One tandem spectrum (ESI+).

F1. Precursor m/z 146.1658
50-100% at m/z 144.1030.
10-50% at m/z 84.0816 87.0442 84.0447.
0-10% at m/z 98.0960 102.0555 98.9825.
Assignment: Ion formula C7H20N3+; adduct and structure open. Some main peaks are unassigned, so the spectrum may be mixed. Retention time: 17 s.

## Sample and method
Sample origin: Homo sapiens
Acquired on: maXis
Preparation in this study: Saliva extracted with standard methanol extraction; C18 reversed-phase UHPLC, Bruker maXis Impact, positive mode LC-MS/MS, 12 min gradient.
Sample: extract: methanol; treatment: before tooth brushing; time: time point 8; material: saliva
Dataset: SEED - Saliva Metabolomics
